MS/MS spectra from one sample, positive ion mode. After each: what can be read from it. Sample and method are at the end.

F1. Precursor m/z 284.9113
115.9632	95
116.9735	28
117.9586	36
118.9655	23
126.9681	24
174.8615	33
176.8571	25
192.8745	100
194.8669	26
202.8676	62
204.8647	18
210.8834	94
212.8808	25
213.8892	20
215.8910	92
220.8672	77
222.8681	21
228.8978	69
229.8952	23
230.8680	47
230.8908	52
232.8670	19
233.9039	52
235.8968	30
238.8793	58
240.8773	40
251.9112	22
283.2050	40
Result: Likely inorganic or metal-containing ion. tR 789 s.

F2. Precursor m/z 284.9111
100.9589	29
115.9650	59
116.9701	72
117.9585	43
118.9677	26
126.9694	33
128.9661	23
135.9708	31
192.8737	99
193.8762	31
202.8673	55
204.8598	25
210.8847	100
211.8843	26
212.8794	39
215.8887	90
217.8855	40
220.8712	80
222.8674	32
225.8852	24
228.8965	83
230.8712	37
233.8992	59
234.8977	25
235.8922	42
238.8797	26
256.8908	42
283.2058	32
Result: Likely inorganic or metal-containing ion. A better scan would help confirm this. tR 821 s.

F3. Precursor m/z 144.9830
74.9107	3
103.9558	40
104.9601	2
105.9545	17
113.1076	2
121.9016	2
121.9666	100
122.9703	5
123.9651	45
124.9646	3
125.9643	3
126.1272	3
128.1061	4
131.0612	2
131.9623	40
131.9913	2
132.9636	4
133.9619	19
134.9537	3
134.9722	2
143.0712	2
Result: Likely inorganic or metal-containing ion. tR 840 s.

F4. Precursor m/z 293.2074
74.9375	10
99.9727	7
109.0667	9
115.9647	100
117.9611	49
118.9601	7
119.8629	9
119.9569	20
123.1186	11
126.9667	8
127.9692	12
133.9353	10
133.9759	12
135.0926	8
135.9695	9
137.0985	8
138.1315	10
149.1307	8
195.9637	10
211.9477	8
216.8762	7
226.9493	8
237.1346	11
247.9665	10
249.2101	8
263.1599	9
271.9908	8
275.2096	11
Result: Small ions: 123.1186 C9H15+. tR 832 s.

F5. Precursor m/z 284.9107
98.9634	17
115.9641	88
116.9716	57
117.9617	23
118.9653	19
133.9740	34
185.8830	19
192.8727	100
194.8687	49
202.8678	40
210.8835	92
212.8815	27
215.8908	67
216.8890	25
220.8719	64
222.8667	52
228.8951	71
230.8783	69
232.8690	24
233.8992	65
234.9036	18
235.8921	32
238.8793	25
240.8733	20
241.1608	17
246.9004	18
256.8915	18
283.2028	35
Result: Likely inorganic or metal-containing ion. tR 756 s.

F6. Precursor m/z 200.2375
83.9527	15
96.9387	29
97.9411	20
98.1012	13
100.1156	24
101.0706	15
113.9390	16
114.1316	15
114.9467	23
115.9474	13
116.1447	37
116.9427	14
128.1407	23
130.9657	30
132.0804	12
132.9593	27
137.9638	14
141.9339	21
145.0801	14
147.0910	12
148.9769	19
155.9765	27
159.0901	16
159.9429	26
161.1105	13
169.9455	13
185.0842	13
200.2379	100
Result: Tentative composition C13H30N+. Much of the strong signal is not assigned to this ion. tR 841 s.

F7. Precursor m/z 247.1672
83.0601	1
107.0605	12	C6H7N2+
108.0640	1
120.9903	1
124.0874	100	C6H10N3+
125.0895	13
148.0869	23	C8H10N3+ (C4H9N3 lost)
149.0905	3
165.1136	8	C8H13N4+ (C4H6N2 lost)
189.1133	4
207.1191	1
245.1908	3
Result: Tentative composition C12H19N6+. tR 841 s.

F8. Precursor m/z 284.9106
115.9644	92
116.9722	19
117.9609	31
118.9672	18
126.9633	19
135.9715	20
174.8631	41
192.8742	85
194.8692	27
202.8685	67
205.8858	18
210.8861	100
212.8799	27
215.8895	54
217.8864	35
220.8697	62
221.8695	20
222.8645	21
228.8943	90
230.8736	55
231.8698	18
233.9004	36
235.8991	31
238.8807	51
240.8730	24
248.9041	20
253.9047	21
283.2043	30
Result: Likely inorganic or metal-containing ion. tR 709 s.

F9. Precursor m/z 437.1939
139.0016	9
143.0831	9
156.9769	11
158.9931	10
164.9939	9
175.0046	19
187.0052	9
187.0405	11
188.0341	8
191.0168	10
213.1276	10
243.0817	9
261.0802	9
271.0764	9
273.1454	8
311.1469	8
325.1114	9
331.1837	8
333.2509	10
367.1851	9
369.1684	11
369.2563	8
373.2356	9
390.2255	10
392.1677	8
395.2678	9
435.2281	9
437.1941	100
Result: Tentative composition C24H30NaO6+. tR 762 s.

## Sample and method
Source given for the study: environmental samples
MS platform: maXis
Preparation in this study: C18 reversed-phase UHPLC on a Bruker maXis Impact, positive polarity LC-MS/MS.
Setting: cave
Material: bacterial isolate
Data set: Cave Bacteria Metabolic Profiling
Keywords: Cave Bacteria
